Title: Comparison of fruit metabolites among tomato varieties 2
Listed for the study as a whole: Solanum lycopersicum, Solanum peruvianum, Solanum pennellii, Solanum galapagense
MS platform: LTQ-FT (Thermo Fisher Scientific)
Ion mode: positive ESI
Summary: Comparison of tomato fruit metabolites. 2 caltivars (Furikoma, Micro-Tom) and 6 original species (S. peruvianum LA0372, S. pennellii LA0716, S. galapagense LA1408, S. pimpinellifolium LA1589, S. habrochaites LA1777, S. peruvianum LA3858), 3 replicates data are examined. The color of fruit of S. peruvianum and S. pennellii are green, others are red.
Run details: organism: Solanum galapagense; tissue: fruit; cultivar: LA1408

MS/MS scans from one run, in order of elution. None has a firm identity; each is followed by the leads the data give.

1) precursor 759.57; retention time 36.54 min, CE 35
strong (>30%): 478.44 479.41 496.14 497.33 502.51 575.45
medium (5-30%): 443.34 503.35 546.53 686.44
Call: Ion formula probably C42H81NO8P+.

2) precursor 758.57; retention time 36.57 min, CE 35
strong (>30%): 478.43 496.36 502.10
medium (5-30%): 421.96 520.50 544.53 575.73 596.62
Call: Ion formula probably C42H81NO8P+. This scan alone may not settle the call.

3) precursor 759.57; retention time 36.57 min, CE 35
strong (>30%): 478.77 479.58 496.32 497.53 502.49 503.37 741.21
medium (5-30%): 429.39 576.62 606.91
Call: Ion formula probably C42H81NO8P+. The selected precursor is its M+1 isotope peak.

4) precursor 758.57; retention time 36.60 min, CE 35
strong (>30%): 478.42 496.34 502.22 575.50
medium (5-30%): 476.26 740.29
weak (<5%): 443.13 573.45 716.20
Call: Ion formula probably C42H81NO8P+. This scan alone may not settle the call. (p = 0.71)

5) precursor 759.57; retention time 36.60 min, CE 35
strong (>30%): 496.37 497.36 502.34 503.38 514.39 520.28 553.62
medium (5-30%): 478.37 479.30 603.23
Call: Ion formula probably C42H81NO8P+.

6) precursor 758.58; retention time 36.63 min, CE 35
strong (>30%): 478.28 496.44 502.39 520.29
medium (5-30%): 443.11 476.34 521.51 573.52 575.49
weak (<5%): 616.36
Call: Ion formula probably C42H81NO8P+. This scan alone may not settle the call.

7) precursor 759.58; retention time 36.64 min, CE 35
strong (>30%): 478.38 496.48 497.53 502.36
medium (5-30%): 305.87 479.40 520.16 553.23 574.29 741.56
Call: Ion formula probably C42H81NO8P+.

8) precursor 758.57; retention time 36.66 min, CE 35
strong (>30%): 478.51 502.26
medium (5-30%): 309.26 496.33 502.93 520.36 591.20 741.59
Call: Ion formula probably C42H81NO8P+. This scan alone may not settle the call.

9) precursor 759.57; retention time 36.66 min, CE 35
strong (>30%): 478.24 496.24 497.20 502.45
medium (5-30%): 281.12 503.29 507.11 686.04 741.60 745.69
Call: Ion formula probably C42H81NO8P+. The selected precursor is its M+1 isotope peak.

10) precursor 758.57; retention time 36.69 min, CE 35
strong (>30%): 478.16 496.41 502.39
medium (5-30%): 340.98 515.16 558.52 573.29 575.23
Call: Ion formula probably C42H81NO8P+. This scan alone may not settle the call.

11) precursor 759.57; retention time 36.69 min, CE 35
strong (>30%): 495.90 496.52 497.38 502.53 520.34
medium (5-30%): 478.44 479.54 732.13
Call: Ion formula probably C42H81NO8P+. The selected precursor is its M+1 isotope peak.

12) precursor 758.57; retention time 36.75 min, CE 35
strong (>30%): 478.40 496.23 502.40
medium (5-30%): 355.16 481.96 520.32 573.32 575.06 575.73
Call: Ion formula probably C42H81NO8P+. (p = 0.58)

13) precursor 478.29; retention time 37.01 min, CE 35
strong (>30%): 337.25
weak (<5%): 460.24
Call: Ion formula probably C23H45NO7P+. This scan alone may not settle the call. (p = 0.70)

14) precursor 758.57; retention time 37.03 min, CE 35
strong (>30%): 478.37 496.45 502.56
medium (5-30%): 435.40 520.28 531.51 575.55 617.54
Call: Ion formula probably C42H81NO8P+.

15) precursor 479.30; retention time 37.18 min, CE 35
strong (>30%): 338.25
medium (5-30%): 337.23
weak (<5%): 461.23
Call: Ion formula probably C23H45NO7P+. The selected precursor is its M+1 isotope peak.

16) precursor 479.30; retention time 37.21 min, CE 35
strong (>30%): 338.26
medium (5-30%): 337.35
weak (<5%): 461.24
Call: Tentatively the lipid LPE 18:2 (C23H44NO7P, [M+H]+). The selected precursor is its M+1 isotope peak. (p = 0.62)

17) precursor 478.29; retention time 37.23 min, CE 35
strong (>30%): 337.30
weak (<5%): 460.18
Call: Ion formula probably C23H45NO7P+. This scan alone may not settle the call. (p = 0.70)

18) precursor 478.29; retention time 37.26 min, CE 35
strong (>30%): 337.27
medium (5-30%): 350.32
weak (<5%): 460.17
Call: Ion formula probably C23H45NO7P+. (p = 0.72)

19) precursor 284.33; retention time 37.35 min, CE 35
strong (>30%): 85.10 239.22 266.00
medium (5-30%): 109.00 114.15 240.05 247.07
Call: Ion formula probably C19H42N+.

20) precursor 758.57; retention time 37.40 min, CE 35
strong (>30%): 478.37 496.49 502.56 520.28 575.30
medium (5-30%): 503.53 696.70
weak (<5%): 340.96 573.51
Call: Ion formula probably C42H81NO8P+.

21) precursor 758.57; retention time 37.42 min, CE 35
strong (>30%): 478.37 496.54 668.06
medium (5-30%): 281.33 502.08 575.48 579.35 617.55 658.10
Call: Ion formula probably C42H81NO8P+.

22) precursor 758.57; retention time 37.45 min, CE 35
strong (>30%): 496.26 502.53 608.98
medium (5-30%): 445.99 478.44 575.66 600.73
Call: Ion formula probably C42H81NO8P+. (p = 0.52)

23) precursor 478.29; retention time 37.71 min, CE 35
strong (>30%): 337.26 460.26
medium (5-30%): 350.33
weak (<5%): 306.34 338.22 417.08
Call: Ion formula probably C23H45NO7P+. This scan alone may not settle the call.

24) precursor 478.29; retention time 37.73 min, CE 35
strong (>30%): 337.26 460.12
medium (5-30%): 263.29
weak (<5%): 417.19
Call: Ion formula probably C23H45NO7P+.

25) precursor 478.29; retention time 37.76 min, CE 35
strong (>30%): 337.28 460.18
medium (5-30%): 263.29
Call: Ion formula probably C23H45NO7P+. This scan alone may not settle the call.

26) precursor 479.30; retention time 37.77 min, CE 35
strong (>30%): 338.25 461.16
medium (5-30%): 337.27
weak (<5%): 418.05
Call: Ion formula probably C23H45NO7P+. The selected precursor is its M+1 isotope peak.

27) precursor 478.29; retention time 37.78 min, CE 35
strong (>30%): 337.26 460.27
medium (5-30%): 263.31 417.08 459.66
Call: Ion formula probably C23H45NO7P+. This scan alone may not settle the call.

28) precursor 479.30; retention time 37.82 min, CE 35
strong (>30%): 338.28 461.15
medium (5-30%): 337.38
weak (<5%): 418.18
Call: Ion formula probably C23H45NO7P+. The selected precursor is its M+1 isotope peak.

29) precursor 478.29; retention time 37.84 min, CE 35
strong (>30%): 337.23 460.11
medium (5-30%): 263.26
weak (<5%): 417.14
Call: Ion formula probably C23H45NO7P+. This scan alone may not settle the call.

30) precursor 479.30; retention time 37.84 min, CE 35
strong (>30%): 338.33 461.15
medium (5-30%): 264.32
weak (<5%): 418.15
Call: Ion formula probably C23H45NO7P+. The selected precursor is its M+1 isotope peak.

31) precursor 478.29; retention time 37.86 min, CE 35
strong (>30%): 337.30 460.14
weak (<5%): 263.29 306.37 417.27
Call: Ion formula probably C23H45NO7P+. This scan alone may not settle the call.

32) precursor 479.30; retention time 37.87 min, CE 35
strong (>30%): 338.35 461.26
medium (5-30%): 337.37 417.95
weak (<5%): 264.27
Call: Ion formula probably C23H45NO7P+. The selected precursor is its M+1 isotope peak. (p = 0.68)

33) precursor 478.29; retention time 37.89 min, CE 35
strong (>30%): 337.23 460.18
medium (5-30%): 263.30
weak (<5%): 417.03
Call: Ion formula probably C23H45NO7P+. This scan alone may not settle the call.

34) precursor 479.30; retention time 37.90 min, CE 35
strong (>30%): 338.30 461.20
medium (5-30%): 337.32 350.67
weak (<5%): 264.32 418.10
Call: Ion formula probably C23H45NO7P+. The selected precursor is its M+1 isotope peak.
